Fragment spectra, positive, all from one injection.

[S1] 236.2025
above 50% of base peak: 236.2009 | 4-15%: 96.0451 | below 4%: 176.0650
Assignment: Ion C15H26NO+, likely [M+H]+ of C15H25NO; structure open. This scan alone may not settle the call. Confidence 0.79. RT 3806 s.
Peaks:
- 96.0451: C5H6NO+
- 236.2009: C15H26NO+ precursor
Structure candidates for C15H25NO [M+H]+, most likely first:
- 0.09 1-decylpyrrole-3-carbaldehyde, CCCCCCCCCCn1ccc(C=O)c1
- 0.05 1-decylpyrrole-2-carbaldehyde, CCCCCCCCCCn1cccc1C=O
- 0.04 4-decyl-1H-pyrrole-2-carbaldehyde, CCCCCCCCCCc1c[nH]c(C=O)c1
- 0.03 3-decoxypyridine, CCCCCCCCCCOc1cccnc1
- 0.79 none of these

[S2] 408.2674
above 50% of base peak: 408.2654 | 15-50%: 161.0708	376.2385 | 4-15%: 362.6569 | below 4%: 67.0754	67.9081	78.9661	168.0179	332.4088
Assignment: Tentative composition C25H34N3O2+. Confidence 0.51. RT 3806 s.
Peaks:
- 161.0708: C9H9N2O+
- 376.2385: C24H30N3O+ loss of CH4O
- 408.2654: C25H34N3O2+ precursor
Structure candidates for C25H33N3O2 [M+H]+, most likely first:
- 0.15 CCC(O)CC1CCCCCCc2cc1c(C=C1N=C(c3ccc[nH]3)C=C1OC)[nH]2
- 0.85 none of these

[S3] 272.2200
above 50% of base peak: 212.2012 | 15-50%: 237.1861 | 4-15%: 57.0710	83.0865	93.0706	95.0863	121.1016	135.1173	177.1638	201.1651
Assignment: Formula: undetermined. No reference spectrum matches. RT 3807 s.

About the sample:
Sample origin: Streptomyces coelicolor
MS platform: Diones UltiMate 3000
Preparation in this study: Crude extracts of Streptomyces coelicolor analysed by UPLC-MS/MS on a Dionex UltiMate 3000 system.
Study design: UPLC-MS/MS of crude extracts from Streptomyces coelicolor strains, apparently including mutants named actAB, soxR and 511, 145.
Dataset: Streptomyces data August 2019
MassIVE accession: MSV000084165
